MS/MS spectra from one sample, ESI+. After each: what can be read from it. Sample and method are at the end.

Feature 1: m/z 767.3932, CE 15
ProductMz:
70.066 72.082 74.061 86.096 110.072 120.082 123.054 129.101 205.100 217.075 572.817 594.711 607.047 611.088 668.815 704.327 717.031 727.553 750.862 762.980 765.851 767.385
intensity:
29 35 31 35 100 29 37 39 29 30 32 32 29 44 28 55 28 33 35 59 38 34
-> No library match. No confident formula. The spectrum may be mixed. Observed at 5.9 min.

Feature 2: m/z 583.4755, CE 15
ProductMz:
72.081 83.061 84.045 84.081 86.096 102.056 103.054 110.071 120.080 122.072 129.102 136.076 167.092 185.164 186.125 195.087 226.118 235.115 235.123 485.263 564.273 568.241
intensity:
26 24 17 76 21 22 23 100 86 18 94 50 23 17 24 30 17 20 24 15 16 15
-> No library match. No confident formula. The spectrum may be mixed. Observed at 5.9 min.

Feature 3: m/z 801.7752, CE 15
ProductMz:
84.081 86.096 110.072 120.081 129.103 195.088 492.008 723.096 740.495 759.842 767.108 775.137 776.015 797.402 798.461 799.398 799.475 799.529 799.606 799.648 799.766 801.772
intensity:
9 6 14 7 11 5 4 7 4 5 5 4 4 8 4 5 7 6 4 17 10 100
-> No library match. No confident formula. The spectrum may be mixed. Observed at 6.0 min.

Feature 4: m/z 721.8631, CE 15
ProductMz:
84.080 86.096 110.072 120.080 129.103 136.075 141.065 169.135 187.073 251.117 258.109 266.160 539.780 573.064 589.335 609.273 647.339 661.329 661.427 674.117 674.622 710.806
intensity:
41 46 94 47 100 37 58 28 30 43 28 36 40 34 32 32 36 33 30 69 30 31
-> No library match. No confident formula. The spectrum may be mixed. Observed at 6.0 min.

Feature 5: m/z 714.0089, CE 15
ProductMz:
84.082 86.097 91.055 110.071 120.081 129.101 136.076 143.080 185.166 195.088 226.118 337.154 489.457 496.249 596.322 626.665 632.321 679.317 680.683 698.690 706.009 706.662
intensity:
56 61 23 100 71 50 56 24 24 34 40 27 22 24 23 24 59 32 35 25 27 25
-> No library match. No confident formula. The spectrum may be mixed. Observed at 6.0 min.

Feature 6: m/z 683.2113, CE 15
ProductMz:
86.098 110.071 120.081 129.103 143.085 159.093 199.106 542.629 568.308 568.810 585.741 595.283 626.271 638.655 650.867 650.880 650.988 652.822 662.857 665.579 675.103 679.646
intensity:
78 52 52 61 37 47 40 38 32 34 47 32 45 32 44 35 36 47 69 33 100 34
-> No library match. No confident formula. The spectrum may be mixed. Observed at 6.1 min.

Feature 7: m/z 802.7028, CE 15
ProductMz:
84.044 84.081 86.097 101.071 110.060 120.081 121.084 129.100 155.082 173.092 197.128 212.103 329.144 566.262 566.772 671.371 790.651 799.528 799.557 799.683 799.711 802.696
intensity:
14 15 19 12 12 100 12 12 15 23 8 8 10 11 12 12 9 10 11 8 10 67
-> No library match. No confident formula. The spectrum may be mixed. Observed at 6.1 min.

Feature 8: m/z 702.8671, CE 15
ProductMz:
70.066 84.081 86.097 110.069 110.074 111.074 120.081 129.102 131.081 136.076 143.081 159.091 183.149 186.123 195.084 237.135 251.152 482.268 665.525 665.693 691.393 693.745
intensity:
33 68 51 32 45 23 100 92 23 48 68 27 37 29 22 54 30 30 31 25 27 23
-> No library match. No confident formula. The spectrum may be mixed. Observed at 6.1 min.

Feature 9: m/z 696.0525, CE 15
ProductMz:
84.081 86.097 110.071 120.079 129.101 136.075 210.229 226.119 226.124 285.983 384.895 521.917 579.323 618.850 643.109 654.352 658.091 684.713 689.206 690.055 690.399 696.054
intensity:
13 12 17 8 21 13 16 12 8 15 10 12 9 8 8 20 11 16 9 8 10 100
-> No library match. No confident formula. The spectrum may be mixed. Observed at 6.2 min.

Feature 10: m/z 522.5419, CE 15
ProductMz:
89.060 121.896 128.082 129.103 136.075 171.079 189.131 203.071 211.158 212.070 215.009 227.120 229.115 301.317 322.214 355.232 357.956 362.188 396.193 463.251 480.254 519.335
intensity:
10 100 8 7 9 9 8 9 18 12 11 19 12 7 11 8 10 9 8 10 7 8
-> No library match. No confident formula. The spectrum may be mixed. Observed at 6.2 min.

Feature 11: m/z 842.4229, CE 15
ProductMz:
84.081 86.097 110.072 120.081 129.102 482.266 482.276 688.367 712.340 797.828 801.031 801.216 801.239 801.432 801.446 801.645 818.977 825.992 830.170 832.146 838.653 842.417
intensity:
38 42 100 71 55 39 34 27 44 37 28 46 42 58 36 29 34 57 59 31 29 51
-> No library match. No confident formula. The spectrum may be mixed. Observed at 6.2 min.

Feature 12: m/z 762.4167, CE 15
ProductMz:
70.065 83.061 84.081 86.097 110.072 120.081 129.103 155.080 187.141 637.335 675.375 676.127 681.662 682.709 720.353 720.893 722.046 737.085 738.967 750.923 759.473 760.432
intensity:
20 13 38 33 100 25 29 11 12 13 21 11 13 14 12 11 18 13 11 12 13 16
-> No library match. No confident formula. The spectrum may be mixed. Observed at 6.4 min.

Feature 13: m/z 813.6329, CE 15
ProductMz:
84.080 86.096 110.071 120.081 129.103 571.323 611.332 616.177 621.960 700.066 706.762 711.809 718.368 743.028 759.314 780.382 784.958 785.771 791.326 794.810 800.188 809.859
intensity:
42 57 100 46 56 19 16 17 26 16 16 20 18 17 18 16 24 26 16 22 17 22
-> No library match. No confident formula. The spectrum may be mixed. Observed at 6.4 min.

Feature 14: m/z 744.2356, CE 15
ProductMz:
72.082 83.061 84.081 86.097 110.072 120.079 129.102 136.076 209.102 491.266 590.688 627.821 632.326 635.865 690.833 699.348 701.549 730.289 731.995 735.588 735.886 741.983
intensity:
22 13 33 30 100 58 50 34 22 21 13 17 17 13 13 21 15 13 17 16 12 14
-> Best ion formula, uncertain: C34H39KN7O10+. Confidence 0.54. The spectrum may be mixed. Observed at 6.4 min.
Annotated peaks: 72.082 = C4H10N+ | 83.061 = C4H7N2+ | 84.081 = C5H10N+ | 86.097 = C5H12N+ | 110.072 = C5H8N3+ | 129.102 = C6H13N2O+ | 136.076 = C8H10NO+ | 209.102 = C8H17O6+ | 491.266 = C28H35N4O4+

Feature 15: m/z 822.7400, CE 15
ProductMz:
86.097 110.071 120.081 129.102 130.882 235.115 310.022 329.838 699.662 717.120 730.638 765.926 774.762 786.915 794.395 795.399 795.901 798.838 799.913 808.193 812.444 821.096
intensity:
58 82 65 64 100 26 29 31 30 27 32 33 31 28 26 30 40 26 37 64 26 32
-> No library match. No confident formula. The spectrum may be mixed. Observed at 6.5 min.

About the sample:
Mass spectrometer: Waters SYNAPT G2-S
